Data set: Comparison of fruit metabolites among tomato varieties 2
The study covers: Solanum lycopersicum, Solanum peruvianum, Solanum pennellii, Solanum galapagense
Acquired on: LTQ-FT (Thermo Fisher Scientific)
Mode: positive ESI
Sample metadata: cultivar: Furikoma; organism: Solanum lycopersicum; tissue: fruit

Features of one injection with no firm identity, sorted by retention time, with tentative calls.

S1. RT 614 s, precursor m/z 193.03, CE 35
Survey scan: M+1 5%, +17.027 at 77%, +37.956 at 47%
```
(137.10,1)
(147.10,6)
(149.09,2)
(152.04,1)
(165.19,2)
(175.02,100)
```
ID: Best ion formula, uncertain: C6H9O7+. Confidence 0.78.

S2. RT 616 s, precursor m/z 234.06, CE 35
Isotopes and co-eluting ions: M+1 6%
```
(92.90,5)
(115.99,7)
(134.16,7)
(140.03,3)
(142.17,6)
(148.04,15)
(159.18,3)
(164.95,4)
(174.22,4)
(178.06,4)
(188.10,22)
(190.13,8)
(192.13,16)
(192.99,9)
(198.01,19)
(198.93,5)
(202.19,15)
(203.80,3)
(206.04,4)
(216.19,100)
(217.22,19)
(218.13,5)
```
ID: Best ion formula, uncertain: C8H12NO7+. This ion alone may not settle the call.

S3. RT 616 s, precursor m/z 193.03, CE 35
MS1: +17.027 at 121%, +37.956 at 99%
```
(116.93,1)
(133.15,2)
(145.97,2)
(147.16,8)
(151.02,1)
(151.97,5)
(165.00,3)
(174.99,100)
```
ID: Best ion formula, uncertain: C6H9O7+. This scan alone may not settle the call.

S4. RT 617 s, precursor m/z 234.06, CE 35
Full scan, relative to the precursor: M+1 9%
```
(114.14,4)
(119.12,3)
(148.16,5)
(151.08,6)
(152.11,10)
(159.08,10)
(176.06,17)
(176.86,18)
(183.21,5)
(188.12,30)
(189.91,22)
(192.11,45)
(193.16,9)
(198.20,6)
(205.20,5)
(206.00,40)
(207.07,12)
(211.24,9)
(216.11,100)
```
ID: Best ion formula, uncertain: C8H12NO7+. This ion alone may not settle the call.

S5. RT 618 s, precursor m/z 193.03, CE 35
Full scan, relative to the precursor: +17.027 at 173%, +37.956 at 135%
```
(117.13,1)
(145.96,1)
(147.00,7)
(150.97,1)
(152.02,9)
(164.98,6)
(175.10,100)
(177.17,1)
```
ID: Best ion formula, uncertain: C6H9O7+. This scan alone may not settle the call.

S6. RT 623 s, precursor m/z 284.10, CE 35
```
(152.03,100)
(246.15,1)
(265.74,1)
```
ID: Composition C10H14N5O5+; not identified further. This scan alone may not settle the call. Confidence 0.93.
Chance of each structure for C10H13N5O5 [M+H]+: Guanosine, Nc1nc2c(ncn2C2OC(CO)C(O)C2O)c(=O)[nH]1 (0.30); not listed (0.70)

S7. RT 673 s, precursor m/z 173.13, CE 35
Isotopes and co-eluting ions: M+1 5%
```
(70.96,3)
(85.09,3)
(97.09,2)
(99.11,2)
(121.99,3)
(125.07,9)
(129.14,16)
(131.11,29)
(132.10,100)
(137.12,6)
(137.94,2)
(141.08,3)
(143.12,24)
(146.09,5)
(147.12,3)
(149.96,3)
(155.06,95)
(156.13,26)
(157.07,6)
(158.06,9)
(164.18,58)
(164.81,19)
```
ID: Best ion formula, uncertain: C8H17N2O2+. This scan alone may not settle the call.

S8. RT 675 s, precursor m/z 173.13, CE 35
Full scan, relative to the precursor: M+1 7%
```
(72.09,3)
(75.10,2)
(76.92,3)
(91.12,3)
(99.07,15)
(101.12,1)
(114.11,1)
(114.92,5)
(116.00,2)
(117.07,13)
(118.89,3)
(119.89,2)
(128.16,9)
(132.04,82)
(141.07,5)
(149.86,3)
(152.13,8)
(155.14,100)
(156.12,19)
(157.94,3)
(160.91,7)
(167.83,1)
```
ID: Best ion formula, uncertain: C8H17N2O2+. This scan alone may not settle the call.

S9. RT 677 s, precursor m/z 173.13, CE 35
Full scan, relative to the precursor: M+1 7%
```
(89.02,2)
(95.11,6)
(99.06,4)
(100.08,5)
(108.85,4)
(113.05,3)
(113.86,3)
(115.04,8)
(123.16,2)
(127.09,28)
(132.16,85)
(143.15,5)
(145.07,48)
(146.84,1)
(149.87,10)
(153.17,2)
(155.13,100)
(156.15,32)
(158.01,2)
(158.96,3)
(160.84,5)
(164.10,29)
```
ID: Best ion formula, uncertain: C8H17N2O2+. This scan alone may not settle the call.

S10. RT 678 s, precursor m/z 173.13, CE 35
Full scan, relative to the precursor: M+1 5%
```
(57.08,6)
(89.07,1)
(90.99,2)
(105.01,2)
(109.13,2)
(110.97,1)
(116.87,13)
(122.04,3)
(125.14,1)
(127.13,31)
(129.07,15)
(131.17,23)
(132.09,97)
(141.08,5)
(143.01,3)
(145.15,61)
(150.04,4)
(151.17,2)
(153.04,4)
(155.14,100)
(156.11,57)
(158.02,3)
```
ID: Best ion formula, uncertain: C8H17N2O2+. This scan alone may not settle the call.

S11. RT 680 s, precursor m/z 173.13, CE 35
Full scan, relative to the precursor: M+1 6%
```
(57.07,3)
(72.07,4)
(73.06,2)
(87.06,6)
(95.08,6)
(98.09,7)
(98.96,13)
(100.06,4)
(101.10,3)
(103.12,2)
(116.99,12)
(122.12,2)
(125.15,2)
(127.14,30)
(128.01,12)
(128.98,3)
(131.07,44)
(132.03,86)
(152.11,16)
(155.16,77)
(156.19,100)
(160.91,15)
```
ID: Best ion formula, uncertain: C8H17N2O2+. This scan alone may not settle the call.

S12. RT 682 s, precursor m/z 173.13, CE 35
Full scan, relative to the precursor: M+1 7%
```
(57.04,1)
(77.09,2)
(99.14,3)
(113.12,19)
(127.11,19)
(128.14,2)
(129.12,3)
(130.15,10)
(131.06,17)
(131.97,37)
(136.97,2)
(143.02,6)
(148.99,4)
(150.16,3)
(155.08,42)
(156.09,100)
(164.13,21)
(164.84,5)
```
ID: Best ion formula, uncertain: C8H17N2O2+. This scan alone may not settle the call.

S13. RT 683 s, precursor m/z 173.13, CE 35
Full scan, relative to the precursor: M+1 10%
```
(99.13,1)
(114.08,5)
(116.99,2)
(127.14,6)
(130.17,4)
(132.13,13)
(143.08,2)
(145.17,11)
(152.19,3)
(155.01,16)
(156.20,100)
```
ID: Best ion formula, uncertain: C8H17N2O2+. This scan alone may not settle the call.

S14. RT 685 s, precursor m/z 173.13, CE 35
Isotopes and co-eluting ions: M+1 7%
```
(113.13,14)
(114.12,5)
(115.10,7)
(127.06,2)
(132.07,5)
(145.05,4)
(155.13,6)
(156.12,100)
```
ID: Best ion formula, uncertain: C8H17N2O2+. This scan alone may not settle the call.

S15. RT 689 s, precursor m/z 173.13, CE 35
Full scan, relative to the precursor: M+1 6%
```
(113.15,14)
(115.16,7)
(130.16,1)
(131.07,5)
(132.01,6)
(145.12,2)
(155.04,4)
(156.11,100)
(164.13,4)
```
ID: Best ion formula, uncertain: C8H17N2O2+. This scan alone may not settle the call.
